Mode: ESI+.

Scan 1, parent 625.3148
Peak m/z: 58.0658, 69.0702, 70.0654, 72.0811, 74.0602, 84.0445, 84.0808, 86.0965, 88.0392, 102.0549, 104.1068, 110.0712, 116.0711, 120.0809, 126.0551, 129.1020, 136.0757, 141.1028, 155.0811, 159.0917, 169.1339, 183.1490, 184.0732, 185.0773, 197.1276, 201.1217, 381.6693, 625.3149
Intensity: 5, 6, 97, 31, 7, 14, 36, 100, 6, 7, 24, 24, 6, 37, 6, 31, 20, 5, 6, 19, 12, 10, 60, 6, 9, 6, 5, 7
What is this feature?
Fragments with one fitting formula: 169.1339 C9H17N2O+, 159.0917 C10H11N2+, 141.1028 C7H13N2O+, 136.0757 C8H10NO+, 129.1020 C6H13N2O+, 126.0551 C6H8NO2+, 120.0809 C8H10N+, 116.0711 C5H10NO2+, 110.0712 C5H8N3+, 104.1068 C5H14NO+, 102.0549 C4H8NO2+, 88.0392 C3H6NO2+, 86.0965 C5H12N+, 84.0808 C5H10N+, 84.0445 C4H6NO+, 74.0602 C3H8NO+, 72.0811 C4H10N+, 70.0654 C4H8N+, 69.0702 C5H9+, 58.0658 C3H8N+. Commonly read as 159.0917 (tryptophan immonium), 136.0757 (tyrosine immonium), 120.0809 (phenylalanine immonium), though other structures fit. No formula scored well. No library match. Eluted at 3.2 min.

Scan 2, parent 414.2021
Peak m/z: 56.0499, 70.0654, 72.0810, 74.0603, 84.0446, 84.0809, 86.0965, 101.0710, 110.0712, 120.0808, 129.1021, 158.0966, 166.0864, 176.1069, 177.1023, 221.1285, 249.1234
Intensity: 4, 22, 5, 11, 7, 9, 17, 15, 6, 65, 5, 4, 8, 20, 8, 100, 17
assignment: C3H6N+, C4H8N+, C4H10N+, C3H8NO+, C4H6NO+, C5H10N+, C5H12N+, C4H9N2O+, C5H8N3+, C8H10N+, C6H13N2O+, C11H12N+, C9H12NO2+, C11H14NO+, C10H13N2O+, C12H17N2O2+, C13H17N2O3+
Which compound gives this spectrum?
Tentatively Thr-Phe-Phe, CC(O)C(N)C(=O)NC(Cc1ccccc1)C(=O)NC(Cc1ccccc1)C(=O)O or a related isomer (C22H27N3O5, [M+H]+). Class: Polypeptides. Confidence 0.69. Eluted at 3.2 min.
Possible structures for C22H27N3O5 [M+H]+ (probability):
- Thr-Phe-Phe, CC(O)C(N)C(=O)NC(Cc1ccccc1)C(=O)NC(Cc1ccccc1)C(=O)O, p=0.69
- other, p=0.31

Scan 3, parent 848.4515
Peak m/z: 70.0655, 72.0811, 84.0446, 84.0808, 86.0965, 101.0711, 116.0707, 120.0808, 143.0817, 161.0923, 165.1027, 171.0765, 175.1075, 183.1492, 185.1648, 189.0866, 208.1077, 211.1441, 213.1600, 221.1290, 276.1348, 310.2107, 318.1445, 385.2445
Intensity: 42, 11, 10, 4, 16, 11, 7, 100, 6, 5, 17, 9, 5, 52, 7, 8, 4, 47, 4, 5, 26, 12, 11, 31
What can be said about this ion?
Fragments with one fitting formula: 171.0765 C7H11N2O3+, 165.1027 C9H13N2O+, 161.0923 C6H13N2O3+, 143.0817 C6H11N2O2+, 120.0808 C8H10N+, 116.0707 C5H10NO2+, 101.0711 C4H9N2O+, 86.0965 C5H12N+, 84.0446 C4H6NO+, 72.0811 C4H10N+, 70.0655 C4H8N+. Commonly read as 120.0808 (phenylalanine immonium), 86.0965 (leucine or isoleucine immonium), 70.0655 (proline immonium), though other structures fit. No formula scored well. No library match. Eluted at 3.2 min.

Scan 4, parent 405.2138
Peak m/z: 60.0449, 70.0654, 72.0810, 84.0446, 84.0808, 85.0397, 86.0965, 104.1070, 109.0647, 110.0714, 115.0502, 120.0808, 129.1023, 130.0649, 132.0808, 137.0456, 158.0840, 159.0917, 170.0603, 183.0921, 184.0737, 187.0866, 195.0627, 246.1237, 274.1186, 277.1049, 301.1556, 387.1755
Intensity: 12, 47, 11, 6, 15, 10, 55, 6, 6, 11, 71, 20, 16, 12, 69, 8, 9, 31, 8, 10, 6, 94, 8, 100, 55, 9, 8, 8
assignment: C2H6NO+, C4H8N+, C4H10N+, C4H6NO+, C5H10N+, C3H5N2O+, C5H12N+, C5H14NO+, C7H9O+, C5H8N3+, C4H7N2O2+, C8H10N+, C6H13N2O+, C9H8N+, C9H10N+, C5H5N4O+, -, C10H11N2+, C11H8NO+, C12H11N2+, -, C11H11N2O+, -, C13H16N3O2+, C14H16N3O3+, -, C17H21N2O3+, -
Which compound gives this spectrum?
Tentatively CCC(C)C(NC(=O)C(Cc1c[nH]c2ccccc12)NC(=O)C(N)CO)C(=O)O or a related isomer (C20H28N4O5, [M+H]+). Class: Carboxylic acids and derivatives. Confidence 0.52. Eluted at 3.2 min.
Possible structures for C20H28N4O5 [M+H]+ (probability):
- CCC(C)C(NC(=O)C(Cc1c[nH]c2ccccc12)NC(=O)C(N)CO)C(=O)O, p=0.14
- CC(C)CC(NC(=O)C(Cc1c[nH]c2ccccc12)NC(=O)C(N)CO)C(=O)O, p=0.10
- other, p=0.76

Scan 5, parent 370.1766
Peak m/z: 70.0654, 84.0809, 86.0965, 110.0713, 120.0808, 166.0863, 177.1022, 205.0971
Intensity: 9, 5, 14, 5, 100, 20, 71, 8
assignment: C4H8N+, C5H10N+, C5H12N+, C5H8N3+, C8H10N+, C9H12NO2+, C10H13N2O+, C11H13N2O2+
Best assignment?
Tentatively Gly-Phe-Phe, NCC(=O)NC(Cc1ccccc1)C(=O)NC(Cc1ccccc1)C(=O)O or a related isomer (C20H23N3O4, [M+H]+). Class: Carboxylic acids and derivatives. Confidence 0.65. Eluted at 3.2 min.
Possible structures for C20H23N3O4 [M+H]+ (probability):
- Gly-Phe-Phe, NCC(=O)NC(Cc1ccccc1)C(=O)NC(Cc1ccccc1)C(=O)O, p=0.65
- Phe-Gly-Phe, NC(Cc1ccccc1)C(=O)NCC(=O)NC(Cc1ccccc1)C(=O)O, p=0.05
- other, p=0.30

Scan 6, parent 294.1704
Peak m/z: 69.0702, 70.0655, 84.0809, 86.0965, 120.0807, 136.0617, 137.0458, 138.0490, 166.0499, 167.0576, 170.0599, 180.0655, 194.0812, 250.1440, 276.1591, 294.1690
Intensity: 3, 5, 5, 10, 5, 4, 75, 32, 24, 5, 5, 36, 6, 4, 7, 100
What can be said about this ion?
Ion formula C16H24NO4+; adduct and structure open. This scan alone may not settle the call. Eluted at 3.2 min.

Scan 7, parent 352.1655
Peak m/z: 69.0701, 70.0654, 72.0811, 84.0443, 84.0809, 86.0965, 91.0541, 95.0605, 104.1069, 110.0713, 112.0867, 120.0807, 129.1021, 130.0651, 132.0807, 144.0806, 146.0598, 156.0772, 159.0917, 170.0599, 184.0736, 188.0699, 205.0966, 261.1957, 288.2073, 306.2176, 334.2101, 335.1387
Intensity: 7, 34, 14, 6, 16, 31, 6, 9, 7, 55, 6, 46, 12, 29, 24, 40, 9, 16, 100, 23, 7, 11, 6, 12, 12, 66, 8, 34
assignment: C5H9+, C4H8N+, C4H10N+, C4H6NO+, C5H10N+, C5H12N+, C7H7+, C5H7N2+, C5H14NO+, C5H8N3+, C5H10N3+, C8H10N+, C6H13N2O+, C9H8N+, C9H10N+, C10H10N+, C9H8NO+, C6H10N3O2+, C10H11N2+, C11H8NO+, -, C11H10NO2+, C11H13N2O2+, -, -, -, -, C20H19N2O3+ (NH3 lost)
Identity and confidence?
Tentatively Trp-Phe, NC(Cc1c[nH]c2ccccc12)C(=O)NC(Cc1ccccc1)C(=O)O or a related isomer (C20H21N3O3, [M+H]+). Class: Carboxylic acids and derivatives. Confidence 0.55. Eluted at 3.2 min.
Possible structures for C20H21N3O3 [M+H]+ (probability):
- Trp-Phe, NC(Cc1c[nH]c2ccccc12)C(=O)NC(Cc1ccccc1)C(=O)O, p=0.55
- H-phe-trp-oh, NC(Cc1ccccc1)C(=O)NC(Cc1c[nH]c2ccccc12)C(=O)O, p=0.29
- other, p=0.16

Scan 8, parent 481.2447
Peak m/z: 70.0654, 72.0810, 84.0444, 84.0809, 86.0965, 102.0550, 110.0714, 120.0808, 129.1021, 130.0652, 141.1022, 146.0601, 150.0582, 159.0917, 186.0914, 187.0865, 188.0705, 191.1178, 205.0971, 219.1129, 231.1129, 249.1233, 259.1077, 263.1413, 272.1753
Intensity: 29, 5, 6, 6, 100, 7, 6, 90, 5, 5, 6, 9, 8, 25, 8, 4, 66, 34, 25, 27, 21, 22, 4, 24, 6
assignment: C4H8N+, C4H10N+, C4H6NO+, C5H10N+, C5H12N+, C4H8NO2+, C5H8N3+, C8H10N+, C6H13N2O+, C9H8N+, C7H13N2O+, C9H8NO+, -, C10H11N2+, C12H12NO+, C11H11N2O+, C11H10NO2+, C11H15N2O+, C11H13N2O2+, C12H15N2O2+, C13H15N2O2+, C13H17N2O3+, C14H15N2O3+, C17H17N3+•, C16H22N3O+
Annotation?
Ion formula probably C26H33N4O5+. This scan alone may not settle the call. Confidence 0.64. Eluted at 3.2 min.
Possible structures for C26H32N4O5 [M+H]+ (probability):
- CCC(C)C(NC(=O)C(N)Cc1ccc(O)cc1)C(=O)NC(Cc1c[nH]c2ccccc12)C(=O)O, p=0.26
- CC(C)CC(NC(=O)C(N)Cc1ccc(O)cc1)C(=O)NC(Cc1c[nH]c2ccccc12)C(=O)O, p=0.03
- other, p=0.71

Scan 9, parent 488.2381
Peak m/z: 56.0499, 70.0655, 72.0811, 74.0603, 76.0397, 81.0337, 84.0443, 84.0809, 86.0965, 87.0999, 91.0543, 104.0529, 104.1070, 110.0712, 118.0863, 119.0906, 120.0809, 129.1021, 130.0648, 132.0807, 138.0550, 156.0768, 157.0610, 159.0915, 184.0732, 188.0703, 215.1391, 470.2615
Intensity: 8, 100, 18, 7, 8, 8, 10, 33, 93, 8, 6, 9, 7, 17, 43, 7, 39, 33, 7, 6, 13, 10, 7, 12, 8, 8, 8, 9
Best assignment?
Fragments with one fitting formula: 159.0915 C10H11N2+, 157.0610 C6H9N2O3+, 156.0768 C6H10N3O2+, 138.0550 C7H8NO2+, 132.0807 C9H10N+, 130.0648 C9H8N+, 129.1021 C6H13N2O+, 120.0809 C8H10N+, 118.0863 C5H12NO2+, 110.0712 C5H8N3+, 104.1070 C5H14NO+, 91.0543 C7H7+, 86.0965 C5H12N+, 84.0809 C5H10N+, 84.0443 C4H6NO+, 81.0337 C5H5O+, 76.0397 C2H6NO2+, 74.0603 C3H8NO+, 72.0811 C4H10N+, 70.0655 C4H8N+, 56.0499 C3H6N+. Commonly read as 120.0809 (phenylalanine immonium), 110.0712 (histidine immonium), 84.0809 (lysine or pipecolate immonium), though other structures fit. No formula scored well. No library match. Eluted at 3.3 min.

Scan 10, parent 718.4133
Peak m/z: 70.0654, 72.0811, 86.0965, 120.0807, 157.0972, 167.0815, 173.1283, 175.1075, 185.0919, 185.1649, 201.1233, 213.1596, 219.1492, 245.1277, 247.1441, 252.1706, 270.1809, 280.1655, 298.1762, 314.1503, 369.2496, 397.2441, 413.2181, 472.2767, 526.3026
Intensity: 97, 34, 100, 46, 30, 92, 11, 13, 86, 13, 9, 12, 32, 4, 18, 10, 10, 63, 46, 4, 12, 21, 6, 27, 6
assignment: C4H8N+, C4H10N+, C5H12N+, C8H10N+, C7H13N2O2+, C8H11N2O2+, C8H17N2O2+, C7H15N2O3+, C8H13N2O3+, C10H21N2O+, C9H17N2O3+, C11H21N2O2+, C13H19N2O+, C14H17N2O2+, C14H19N2O2+, C13H22N3O2+, C13H24N3O3+, C14H22N3O3+, -, C17H20N3O3+, -, -, -, C21H38N5O7+, -
Which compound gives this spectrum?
Likely formula C35H55N7O9 ([M+H]+, ion C35H56N7O9+). Confidence 0.73. Eluted at 3.4 min.

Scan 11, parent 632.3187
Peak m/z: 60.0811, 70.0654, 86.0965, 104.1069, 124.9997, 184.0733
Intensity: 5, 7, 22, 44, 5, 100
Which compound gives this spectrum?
Fragments with one fitting formula: 104.1069 C5H14NO+, 86.0965 C5H12N+, 70.0654 C4H8N+. Commonly read as 104.1069 (choline), though other structures fit. Candidate ion formulas, none certain: C32H46N3O10+ 0.22. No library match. Eluted at 3.4 min.

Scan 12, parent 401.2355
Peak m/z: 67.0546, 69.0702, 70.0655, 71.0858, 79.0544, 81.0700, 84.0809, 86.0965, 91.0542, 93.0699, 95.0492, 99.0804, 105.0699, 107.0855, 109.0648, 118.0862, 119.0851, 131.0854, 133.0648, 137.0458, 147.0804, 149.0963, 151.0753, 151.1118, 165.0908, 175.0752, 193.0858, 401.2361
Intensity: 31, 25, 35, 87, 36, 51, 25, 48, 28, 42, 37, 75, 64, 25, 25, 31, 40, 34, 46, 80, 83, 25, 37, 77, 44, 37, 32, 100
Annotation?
Fragments with one fitting formula: 151.1118 C10H15O+, 149.0963 C10H13O+, 137.0458 C5H5N4O+, 131.0854 C10H11+, 119.0851 C9H11+, 118.0862 C5H12NO2+, 109.0648 C7H9O+, 107.0855 C8H11+, 105.0699 C8H9+, 99.0804 C6H11O+, 95.0492 C6H7O+, 93.0699 C7H9+, 91.0542 C7H7+, 86.0965 C5H12N+, 84.0809 C5H10N+, 81.0700 C6H9+, 79.0544 C6H7+, 71.0858 C5H11+, 70.0655 C4H8N+, 69.0702 C5H9+, 67.0546 C5H7+. Commonly read as 91.0542 (benzyl or tropylium), 84.0809 (lysine or pipecolate immonium), 70.0655 (proline immonium), though other structures fit. No formula scored well. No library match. Eluted at 3.4 min.

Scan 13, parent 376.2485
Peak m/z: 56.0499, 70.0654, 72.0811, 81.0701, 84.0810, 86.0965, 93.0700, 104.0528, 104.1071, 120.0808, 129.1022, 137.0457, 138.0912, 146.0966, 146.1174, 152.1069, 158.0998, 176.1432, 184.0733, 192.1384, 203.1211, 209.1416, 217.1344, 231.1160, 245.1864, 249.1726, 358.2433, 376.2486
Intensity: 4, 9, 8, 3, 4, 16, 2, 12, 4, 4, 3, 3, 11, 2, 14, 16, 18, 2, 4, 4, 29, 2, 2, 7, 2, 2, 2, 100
assignment: C3H6N+, C4H8N+, C4H10N+, C6H9+, C5H10N+, C5H12N+, C7H9+, -, C5H14NO+, C8H10N+, -, -, C8H12NO+, C10H12N+, C7H16NO2+, C9H14NO+, -, C12H18N+, C9H12O4+•, C12H18NO+, -, -, -, -, -, -, -, precursor
Identity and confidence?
Ion formula probably C22H34NO4+. Another ion of the same compound would help confirm this. Confidence 0.70. Eluted at 3.4 min.

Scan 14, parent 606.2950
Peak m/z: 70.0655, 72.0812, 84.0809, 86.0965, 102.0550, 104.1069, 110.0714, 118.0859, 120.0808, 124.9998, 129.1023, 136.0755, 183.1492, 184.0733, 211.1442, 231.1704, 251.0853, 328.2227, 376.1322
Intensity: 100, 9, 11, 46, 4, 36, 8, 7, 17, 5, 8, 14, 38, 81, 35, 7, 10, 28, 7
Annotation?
Fragments with one fitting formula: 136.0755 C8H10NO+, 129.1023 C6H13N2O+, 120.0808 C8H10N+, 118.0859 C5H12NO2+, 110.0714 C5H8N3+, 104.1069 C5H14NO+, 86.0965 C5H12N+, 84.0809 C5H10N+, 72.0812 C4H10N+, 70.0655 C4H8N+. Commonly read as 120.0808 (phenylalanine immonium), 104.1069 (choline), 70.0655 (proline immonium), though other structures fit. No formula scored well. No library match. Eluted at 3.4 min.

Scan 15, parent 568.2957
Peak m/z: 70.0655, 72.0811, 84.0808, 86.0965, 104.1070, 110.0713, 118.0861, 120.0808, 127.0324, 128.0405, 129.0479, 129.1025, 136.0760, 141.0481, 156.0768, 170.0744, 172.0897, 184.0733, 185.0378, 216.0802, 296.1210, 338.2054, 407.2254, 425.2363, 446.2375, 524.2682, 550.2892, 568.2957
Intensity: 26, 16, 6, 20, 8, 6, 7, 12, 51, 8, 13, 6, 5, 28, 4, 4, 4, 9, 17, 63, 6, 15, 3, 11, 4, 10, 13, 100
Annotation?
Fragments with one fitting formula: 156.0768 C6H10N3O2+, 136.0760 C8H10NO+, 129.1025 C6H13N2O+, 120.0808 C8H10N+, 118.0861 C5H12NO2+, 110.0713 C5H8N3+, 104.1070 C5H14NO+, 86.0965 C5H12N+, 84.0808 C5H10N+, 72.0811 C4H10N+, 70.0655 C4H8N+. Commonly read as 120.0808 (phenylalanine immonium), 70.0655 (proline immonium), though other structures fit. Candidate ion formulas, none certain: C30H42N5O4S+ 0.09. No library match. Eluted at 3.5 min.

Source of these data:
Source given for the study: environmental samples
Acquired on: Q Exactive
Method: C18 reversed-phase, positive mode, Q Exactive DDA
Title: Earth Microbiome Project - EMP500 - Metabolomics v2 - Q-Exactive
